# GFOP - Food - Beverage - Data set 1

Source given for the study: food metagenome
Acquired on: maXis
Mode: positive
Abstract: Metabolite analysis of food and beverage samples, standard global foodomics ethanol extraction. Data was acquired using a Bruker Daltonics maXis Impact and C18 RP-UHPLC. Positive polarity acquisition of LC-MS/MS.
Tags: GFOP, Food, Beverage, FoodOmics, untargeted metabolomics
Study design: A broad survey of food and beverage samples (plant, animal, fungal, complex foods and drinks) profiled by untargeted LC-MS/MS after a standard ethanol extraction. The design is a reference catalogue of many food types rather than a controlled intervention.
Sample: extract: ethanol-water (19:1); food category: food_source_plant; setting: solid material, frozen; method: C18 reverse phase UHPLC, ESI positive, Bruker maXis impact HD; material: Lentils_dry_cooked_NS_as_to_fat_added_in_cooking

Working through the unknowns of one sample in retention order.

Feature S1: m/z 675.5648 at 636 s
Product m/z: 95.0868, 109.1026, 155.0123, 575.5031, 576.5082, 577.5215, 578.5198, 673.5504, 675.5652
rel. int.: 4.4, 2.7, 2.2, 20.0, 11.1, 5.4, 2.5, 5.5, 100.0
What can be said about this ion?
Reads as inorganic or metal-containing ion. Confidence 0.80.

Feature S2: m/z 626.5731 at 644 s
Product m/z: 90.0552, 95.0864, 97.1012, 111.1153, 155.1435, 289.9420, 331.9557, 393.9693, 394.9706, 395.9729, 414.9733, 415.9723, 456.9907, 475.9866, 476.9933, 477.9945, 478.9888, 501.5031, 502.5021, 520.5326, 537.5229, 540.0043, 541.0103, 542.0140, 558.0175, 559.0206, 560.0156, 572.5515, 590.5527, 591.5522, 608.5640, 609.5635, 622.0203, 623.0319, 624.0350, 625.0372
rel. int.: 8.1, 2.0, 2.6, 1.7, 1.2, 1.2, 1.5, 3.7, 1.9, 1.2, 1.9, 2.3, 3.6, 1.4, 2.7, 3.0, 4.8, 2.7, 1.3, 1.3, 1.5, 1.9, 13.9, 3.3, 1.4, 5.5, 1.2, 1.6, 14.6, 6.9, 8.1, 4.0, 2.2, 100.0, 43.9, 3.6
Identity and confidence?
Losses from the precursor: 2 H2O to 590.5527. Low-mass fragments fit 90.0552 C3H8NO2+.

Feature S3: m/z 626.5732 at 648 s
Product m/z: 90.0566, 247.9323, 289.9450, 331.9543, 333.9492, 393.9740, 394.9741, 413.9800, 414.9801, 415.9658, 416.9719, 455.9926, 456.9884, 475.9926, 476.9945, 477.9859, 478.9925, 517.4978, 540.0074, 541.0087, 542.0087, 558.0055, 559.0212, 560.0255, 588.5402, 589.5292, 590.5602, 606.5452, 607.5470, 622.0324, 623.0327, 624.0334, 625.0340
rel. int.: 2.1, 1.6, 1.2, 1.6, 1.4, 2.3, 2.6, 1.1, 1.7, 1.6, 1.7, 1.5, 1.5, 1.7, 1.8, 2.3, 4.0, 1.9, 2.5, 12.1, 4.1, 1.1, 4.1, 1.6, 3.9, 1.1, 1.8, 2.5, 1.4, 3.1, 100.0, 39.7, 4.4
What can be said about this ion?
Composition C38H76NO5+; not identified further. A better scan would help confirm this. Much of the strong signal is not assigned to this ion.

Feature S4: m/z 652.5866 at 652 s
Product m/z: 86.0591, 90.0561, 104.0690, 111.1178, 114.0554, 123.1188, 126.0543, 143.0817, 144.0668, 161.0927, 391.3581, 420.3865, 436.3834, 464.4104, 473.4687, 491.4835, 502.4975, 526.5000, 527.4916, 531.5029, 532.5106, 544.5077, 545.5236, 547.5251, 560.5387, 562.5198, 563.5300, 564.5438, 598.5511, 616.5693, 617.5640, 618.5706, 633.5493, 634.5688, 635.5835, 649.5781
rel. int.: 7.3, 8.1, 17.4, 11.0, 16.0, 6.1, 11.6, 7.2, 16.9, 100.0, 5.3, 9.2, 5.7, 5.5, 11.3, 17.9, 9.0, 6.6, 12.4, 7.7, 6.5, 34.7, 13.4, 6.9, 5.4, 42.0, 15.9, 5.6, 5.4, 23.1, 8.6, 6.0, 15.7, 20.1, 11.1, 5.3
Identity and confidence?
Ion formula probably C40H78NO5+. Confidence 0.67.
Peaks:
86.0591 = C4H8NO+
90.0561 = C3H8NO2+
111.1178 = C8H15+
114.0554 = C5H8NO2+
126.0543 = C6H8NO2+
144.0668 = C6H10NO3+
391.3581 = C26H47O2+
420.3865 = C27H50NO2+
464.4104 = C29H54NO3+
473.4687 = C33H61O+
491.4835 = C33H63O2+
502.4975 = C34H64NO+
532.5106 = C35H66NO2+
560.5387 = C37H70NO2+ loss of C3H8O3
562.5198 = C36H68NO3+ loss of C4H10O2
616.5693 = C40H74NO3+ loss of 2 H2O

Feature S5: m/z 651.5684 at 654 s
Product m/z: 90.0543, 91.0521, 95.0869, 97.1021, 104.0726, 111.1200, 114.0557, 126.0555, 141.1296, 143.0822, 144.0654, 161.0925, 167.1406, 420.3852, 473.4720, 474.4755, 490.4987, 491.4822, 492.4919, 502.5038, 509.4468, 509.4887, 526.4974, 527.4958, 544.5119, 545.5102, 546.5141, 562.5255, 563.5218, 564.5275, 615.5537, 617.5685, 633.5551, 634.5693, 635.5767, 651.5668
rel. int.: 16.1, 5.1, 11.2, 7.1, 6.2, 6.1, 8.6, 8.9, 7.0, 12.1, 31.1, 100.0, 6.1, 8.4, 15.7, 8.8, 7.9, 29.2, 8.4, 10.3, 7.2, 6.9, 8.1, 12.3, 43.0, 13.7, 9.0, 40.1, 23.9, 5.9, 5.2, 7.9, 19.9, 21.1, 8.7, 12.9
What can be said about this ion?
Ranked ion formulas (unconfirmed): C39H75N2O5+ 0.90. If right, neutral C39H74N2O5, [M+H]+. If C39H75N2O5+: main product ions: 633.5551 C39H73N2O4+, 545.5102 C33H69O5+, 544.5119 C36H66NO2+, 526.4974 C36H64NO+, 491.4822 C33H63O2+, 490.4987 C33H64NO+, 420.3852 C27H50NO2+, 161.0925 C6H13N2O3+, 144.0654 C6H10NO3+, 143.0822 C6H11N2O2+, 126.0555 C6H8NO2+, 114.0557 C5H8NO2+, 97.1021 C7H13+, 95.0869 C7H11+, 90.0543 C3H8NO2+. Losses from the precursor: H2O to 633.5551.

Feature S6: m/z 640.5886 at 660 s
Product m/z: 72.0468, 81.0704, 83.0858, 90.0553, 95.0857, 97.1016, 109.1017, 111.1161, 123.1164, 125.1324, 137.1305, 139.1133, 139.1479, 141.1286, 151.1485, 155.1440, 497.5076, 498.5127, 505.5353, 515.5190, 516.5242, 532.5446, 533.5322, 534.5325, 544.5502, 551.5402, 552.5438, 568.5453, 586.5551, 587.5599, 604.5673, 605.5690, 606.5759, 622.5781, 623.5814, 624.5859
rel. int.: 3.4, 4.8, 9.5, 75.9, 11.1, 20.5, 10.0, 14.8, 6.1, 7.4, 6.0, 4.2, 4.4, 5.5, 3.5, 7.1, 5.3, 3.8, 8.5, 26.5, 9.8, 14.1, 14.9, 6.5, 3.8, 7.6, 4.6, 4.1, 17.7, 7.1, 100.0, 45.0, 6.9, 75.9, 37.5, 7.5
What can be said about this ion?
A weak lead: FA 36:0;O2 amide of beta-alanine, C39H77NO5, [M+H]+. Confidence 0.51.
Peaks:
81.0704 = C6H9+
83.0858 = C6H11+
90.0553 = C3H8NO2+
95.0857 = C7H11+
97.1016 = C7H13+
109.1017 = C8H13+
111.1161 = C8H15+
123.1164 = C9H15+
125.1324 = C9H17+
139.1479 = C10H19+
141.1286 = C9H17O+
155.1440 = C10H19O+
497.5076 = C36H65+
505.5353 = C35H69O+
515.5190 = C36H67O+
532.5446 = C36H70NO+
533.5322 = C36H69O2+
551.5402 = C36H71O3+ loss of C3H7NO2
568.5453 = C39H70NO+ loss of H8O4
586.5551 = C39H72NO2+ loss of 3 H2O
604.5673 = C39H74NO3+ loss of 2 H2O
622.5781 = C39H76NO4+ loss of H2O

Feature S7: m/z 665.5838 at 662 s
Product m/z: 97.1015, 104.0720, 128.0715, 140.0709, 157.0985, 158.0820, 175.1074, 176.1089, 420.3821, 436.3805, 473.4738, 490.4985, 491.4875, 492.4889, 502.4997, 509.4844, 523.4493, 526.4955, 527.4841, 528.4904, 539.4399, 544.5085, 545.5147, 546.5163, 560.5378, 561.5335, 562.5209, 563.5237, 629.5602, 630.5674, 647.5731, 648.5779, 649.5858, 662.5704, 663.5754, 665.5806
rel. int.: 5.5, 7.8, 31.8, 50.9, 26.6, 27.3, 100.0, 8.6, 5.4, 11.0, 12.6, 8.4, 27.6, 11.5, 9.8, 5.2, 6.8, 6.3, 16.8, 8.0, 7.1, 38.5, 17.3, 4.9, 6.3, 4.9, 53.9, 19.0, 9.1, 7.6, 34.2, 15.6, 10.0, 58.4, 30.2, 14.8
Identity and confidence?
Ion formula probably C40H77N2O5+. Confidence 0.69.
Peaks:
97.1015 = C7H13+
104.0720 = C4H10NO2+
128.0715 = C6H10NO2+
140.0709 = C7H10NO2+
157.0985 = C7H13N2O2+
158.0820 = C7H12NO3+
175.1074 = C7H15N2O3+
420.3821 = C27H50NO2+
436.3805 = C27H50NO3+
473.4738 = C33H61O+
490.4985 = C33H64NO+
502.4997 = C34H64NO+
523.4493 = C31H59N2O4+
539.4399 = C31H59N2O5+
544.5085 = C36H66NO2+
560.5378 = C37H70NO2+
561.5335 = C36H69N2O2+
562.5209 = C36H68NO3+
629.5602 = C40H73N2O3+ loss of 2 H2O
647.5731 = C40H75N2O4+ loss of H2O

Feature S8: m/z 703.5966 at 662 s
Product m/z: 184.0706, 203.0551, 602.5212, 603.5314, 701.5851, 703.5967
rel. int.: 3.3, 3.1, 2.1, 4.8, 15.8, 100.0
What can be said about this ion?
Composition C41H80N2NaO5+; not identified further. Another ion of the same compound would help confirm this.

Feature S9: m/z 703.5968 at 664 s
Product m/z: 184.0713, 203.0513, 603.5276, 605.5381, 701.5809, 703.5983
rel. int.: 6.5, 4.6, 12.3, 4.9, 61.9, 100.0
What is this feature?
Composition C41H80N2NaO5+; not identified further. Another ion of the same compound would help confirm this.

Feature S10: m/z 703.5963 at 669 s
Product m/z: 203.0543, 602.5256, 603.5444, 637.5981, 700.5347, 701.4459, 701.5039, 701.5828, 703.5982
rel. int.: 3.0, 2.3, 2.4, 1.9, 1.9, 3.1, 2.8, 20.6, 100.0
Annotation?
Composition C41H80N2NaO5+; not identified further. Another ion of the same compound would help confirm this.

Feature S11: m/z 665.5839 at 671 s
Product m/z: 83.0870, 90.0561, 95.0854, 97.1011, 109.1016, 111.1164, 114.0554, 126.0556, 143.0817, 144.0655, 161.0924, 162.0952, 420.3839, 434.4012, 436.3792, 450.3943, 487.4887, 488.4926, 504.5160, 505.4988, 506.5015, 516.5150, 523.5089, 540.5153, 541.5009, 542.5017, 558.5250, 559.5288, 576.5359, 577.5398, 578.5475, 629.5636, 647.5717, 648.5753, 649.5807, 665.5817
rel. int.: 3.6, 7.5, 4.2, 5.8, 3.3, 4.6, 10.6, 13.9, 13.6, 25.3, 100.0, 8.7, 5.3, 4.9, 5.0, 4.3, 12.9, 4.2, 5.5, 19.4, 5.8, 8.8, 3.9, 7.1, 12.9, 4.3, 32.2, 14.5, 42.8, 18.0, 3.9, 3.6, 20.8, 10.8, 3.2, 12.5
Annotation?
Ion formula probably C40H77N2O5+. Confidence 0.69.
Peaks:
90.0561 = C3H8NO2+
95.0854 = C7H11+
97.1011 = C7H13+
111.1164 = C8H15+
114.0554 = C5H8NO2+
126.0556 = C6H8NO2+
143.0817 = C6H11N2O2+
144.0655 = C6H10NO3+
161.0924 = C6H13N2O3+
420.3839 = C27H50NO2+
434.4012 = C28H52NO2+
436.3792 = C27H50NO3+
450.3943 = C28H52NO3+
487.4887 = C34H63O+
504.5160 = C34H66NO+
505.4988 = C34H65O2+
516.5150 = C35H66NO+
540.5153 = C37H66NO+
541.5009 = C37H65O2+
558.5250 = C37H68NO2+
576.5359 = C37H70NO3+ loss of C3H7NO2
647.5717 = C40H75N2O4+ loss of H2O
665.5817 = precursor

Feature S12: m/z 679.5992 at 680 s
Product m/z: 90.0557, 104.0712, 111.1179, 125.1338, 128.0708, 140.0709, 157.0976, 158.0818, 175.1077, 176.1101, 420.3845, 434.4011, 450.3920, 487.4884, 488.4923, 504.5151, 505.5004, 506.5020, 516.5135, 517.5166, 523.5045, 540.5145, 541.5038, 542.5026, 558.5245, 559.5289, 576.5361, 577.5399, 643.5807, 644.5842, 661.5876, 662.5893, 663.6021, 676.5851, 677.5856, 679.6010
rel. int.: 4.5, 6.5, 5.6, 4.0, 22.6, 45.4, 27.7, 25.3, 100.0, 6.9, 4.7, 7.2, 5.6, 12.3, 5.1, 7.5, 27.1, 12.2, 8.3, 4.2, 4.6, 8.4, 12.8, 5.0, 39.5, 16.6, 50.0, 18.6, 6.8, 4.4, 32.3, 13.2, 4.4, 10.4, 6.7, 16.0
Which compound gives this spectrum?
Ranked ion formulas (unconfirmed): C41H79N2O5+ 0.49. Losses from the precursor: H2O to 661.5876. Low-mass fragments fit 111.1179 C8H15+, 104.0712 C4H10NO2+.

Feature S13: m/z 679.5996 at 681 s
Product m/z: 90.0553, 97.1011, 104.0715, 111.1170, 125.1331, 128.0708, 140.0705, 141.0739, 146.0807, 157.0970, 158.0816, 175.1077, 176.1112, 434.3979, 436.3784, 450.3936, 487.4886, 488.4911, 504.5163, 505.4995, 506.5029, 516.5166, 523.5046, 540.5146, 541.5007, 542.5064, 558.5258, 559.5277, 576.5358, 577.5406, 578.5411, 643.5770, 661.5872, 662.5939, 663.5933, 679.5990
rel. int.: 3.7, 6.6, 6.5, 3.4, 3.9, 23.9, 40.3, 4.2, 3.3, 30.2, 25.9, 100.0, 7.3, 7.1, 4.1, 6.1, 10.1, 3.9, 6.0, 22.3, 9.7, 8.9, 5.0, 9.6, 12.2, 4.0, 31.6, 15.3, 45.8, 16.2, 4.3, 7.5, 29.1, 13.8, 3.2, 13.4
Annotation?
Ranked ion formulas (unconfirmed): C41H79N2O5+ 0.43. Losses from the precursor: H2O to 661.5872. Low-mass fragments fit 104.0715 C4H10NO2+, 97.1011 C7H13+.

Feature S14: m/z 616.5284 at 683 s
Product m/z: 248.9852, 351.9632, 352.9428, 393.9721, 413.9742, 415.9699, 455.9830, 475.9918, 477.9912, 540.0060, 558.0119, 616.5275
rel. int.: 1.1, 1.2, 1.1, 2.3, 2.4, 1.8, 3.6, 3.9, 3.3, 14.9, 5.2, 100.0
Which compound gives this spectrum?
Composition C37H71NNaO4+; not identified further. Another ion of the same compound would help confirm this.

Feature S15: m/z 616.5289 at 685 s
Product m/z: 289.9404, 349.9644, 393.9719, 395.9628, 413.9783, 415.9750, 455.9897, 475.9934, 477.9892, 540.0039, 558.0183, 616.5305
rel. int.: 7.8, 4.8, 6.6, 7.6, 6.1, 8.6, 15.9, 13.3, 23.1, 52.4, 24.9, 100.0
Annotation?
Composition C37H71NNaO4+; not identified further. Another ion of the same compound would help confirm this. Much of the strong signal is not assigned to this ion.

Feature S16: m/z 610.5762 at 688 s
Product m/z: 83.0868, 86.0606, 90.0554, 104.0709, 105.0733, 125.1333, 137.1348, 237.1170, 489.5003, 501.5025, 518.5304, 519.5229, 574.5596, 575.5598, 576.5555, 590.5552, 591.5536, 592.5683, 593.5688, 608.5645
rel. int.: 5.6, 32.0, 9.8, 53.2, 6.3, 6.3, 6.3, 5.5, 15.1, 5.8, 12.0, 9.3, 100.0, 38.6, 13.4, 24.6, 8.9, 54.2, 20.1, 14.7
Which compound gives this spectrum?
A weak lead: Cer 38:1;O3, C38H75NO4, [M+H]+. Confidence 0.58.
Peaks:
83.0868 = C6H11+
86.0606 = C4H8NO+
90.0554 = C3H8NO2+
104.0709 = C4H10NO2+
125.1333 = C9H17+
489.5003 = C34H65O+
501.5025 = C35H65O+
518.5304 = C35H68NO+ loss of C3H8O3
574.5596 = C38H72NO2+ loss of 2 H2O
592.5683 = C38H74NO3+ loss of H2O
